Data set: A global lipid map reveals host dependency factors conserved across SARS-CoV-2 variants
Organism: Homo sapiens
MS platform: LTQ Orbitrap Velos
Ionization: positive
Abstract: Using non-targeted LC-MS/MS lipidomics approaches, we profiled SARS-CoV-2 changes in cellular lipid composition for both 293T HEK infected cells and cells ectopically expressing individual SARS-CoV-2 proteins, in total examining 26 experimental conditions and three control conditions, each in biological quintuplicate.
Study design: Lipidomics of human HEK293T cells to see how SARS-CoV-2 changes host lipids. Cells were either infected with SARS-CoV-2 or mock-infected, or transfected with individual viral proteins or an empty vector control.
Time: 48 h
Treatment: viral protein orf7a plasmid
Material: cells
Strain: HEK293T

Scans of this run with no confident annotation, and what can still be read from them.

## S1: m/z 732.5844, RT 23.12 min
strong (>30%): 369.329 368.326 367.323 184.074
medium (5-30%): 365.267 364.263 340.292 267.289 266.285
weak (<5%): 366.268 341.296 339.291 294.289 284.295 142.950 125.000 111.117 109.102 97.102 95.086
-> Best ion formula, uncertain: C41H81NO7P+. The selected precursor is its M+2 isotope peak.

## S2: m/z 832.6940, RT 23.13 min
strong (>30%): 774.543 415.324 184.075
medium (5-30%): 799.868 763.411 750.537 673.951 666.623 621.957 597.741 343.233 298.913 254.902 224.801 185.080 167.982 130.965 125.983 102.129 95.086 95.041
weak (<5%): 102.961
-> By mass alone: 102.129 C6H16N+, 95.086 C7H11+. No formula scored well. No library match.

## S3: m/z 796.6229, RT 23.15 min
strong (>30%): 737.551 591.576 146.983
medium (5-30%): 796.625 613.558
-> Best ion formula, uncertain: C44H88NNaO7P+. Likely class: Glycerophospholipids. Confidence 0.80.
Peak formulas, by exact mass: 796.625: C44H88NNaO7P+ (precursor) | 737.551: C41H79NaO7P+ (loss of C3H9N) | 591.576: C39H75O3+ | 146.983: C2H5NaO4P+

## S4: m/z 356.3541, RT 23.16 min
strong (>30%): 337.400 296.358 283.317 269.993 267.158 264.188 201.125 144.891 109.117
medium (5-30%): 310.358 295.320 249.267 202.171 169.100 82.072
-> The ion is C22H46NO2+.

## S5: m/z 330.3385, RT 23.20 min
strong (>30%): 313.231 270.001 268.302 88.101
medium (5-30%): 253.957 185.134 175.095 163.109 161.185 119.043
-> Best ion formula, uncertain: C20H44NO2+. Much of the strong signal is not assigned to this ion.

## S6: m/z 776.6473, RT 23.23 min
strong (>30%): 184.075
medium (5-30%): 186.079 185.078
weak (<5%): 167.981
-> Probably PC O-36:1, C44H88NO7P, as [M+H]+. The selected precursor is its M+2 isotope peak. Confidence 0.82.

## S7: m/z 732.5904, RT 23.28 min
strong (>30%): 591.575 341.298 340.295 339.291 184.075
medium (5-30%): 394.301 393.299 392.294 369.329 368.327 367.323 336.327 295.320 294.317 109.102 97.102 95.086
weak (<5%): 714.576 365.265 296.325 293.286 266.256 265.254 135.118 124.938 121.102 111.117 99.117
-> Best ion formula, uncertain: C41H83NO7P+. Likely class: Glycerophospholipids. Confidence 0.81.
Peak formulas, by exact mass: 591.575: C39H75O3+ | 392.294: C20H43NO4P+ | 367.323: C23H43O3+ | 339.291: C21H39O3+ | 336.327: C22H42NO+ | 294.317: C20H40N+ | 184.075: C5H15NO4P+ | 109.102: C8H13+ | 97.102: C7H13+ | 95.086: C7H11+

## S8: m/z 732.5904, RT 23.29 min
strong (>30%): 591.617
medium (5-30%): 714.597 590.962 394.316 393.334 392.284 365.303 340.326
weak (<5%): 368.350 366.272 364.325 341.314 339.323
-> Best ion formula, uncertain: C41H83NO7P+. A better scan would help confirm this.
